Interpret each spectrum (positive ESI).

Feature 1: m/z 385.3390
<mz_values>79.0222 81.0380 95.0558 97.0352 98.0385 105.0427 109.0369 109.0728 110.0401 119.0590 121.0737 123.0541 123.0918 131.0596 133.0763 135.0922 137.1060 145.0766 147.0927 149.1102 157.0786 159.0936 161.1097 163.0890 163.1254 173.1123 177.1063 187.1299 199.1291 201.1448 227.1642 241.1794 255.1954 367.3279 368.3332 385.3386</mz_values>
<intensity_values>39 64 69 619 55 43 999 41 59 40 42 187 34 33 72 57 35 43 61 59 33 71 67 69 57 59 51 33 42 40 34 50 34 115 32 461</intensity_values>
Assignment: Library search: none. No confident formula. Neutral losses: H2O to 367.3279. Fragments with one fitting formula: 135.0922 C8H11N2+, 133.0763 C8H9N2+. RT 418 s.

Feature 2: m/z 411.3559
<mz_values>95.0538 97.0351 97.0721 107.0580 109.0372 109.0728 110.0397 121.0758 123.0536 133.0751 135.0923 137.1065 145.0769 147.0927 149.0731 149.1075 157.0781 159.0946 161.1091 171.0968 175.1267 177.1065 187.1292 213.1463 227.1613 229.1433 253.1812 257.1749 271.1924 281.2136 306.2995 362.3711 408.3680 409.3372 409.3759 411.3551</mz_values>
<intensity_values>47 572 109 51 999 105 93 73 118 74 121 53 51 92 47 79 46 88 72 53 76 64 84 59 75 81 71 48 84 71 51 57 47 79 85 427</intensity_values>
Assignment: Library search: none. No confident formula. Fragments with one fitting formula: 149.1075 C9H13N2+, 135.0923 C8H11N2+, 121.0758 C7H9N2+. RT 420 s.

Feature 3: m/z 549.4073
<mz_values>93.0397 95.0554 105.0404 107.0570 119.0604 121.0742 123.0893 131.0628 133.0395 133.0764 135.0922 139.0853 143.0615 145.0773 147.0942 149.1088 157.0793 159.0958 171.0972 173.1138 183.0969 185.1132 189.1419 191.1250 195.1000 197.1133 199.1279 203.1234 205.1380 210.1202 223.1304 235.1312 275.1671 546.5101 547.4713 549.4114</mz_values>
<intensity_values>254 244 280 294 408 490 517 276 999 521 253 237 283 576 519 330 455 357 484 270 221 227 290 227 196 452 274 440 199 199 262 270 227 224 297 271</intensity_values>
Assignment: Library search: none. No confident formula. Fragments with one fitting formula: 135.0922 C8H11N2+, 133.0764 C8H9N2+, 119.0604 C7H7N2+. RT 427 s.

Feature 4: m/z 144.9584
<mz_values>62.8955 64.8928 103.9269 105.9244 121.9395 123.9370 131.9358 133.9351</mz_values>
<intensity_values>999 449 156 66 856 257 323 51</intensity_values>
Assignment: Reads as inorganic or metal-containing ion. RT 472 s.

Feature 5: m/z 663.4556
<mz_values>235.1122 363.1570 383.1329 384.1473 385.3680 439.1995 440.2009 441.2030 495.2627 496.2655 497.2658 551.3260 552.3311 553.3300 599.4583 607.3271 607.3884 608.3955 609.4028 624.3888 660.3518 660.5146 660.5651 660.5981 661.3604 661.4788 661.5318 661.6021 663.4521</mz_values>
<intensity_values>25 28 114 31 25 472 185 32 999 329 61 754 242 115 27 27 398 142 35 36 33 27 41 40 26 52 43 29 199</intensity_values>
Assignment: Composition C42H64O4P+; not identified further. This scan alone may not settle the call. RT 478 s.

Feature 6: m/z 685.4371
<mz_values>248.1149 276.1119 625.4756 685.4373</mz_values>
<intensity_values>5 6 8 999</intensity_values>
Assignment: Tentative composition C42H63NaO4P+. Another ion of the same compound would help confirm this. RT 479 s.

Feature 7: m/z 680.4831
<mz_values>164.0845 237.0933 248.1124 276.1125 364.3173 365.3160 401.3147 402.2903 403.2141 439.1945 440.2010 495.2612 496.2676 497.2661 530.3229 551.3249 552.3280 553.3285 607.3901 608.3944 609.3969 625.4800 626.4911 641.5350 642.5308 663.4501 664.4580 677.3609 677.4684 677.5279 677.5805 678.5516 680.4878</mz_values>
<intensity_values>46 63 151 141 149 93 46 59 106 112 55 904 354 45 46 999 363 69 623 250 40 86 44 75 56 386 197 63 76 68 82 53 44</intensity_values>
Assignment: Tentative composition C42H67NO4P+. This scan alone may not settle the call. RT 481 s.

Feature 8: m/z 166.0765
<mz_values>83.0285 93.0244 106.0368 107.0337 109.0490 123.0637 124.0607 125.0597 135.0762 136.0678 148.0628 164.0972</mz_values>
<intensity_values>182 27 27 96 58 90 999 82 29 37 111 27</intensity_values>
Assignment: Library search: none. No confident formula. RT 564 s.

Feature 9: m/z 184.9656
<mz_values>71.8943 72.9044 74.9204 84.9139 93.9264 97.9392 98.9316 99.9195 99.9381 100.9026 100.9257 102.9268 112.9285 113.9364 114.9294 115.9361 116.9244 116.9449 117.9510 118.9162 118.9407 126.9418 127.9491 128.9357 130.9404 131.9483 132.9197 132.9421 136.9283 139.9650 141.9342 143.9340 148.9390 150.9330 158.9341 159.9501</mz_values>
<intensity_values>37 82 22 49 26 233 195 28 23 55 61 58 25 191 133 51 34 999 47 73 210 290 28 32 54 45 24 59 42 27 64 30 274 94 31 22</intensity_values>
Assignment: Reads as inorganic or metal-containing ion. RT 591 s.

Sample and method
Source: Moorena bouillonii
MS platform: impact HD
Material: cyanobacterial biomass
Setting: Guam
Extract: dichloromethane-methanol (2:1)
Shrimp association: shrimp
Latitude and longitude as deposited: 13.27 N, 144.66 E
Data set: Moorena bouillonii extracts
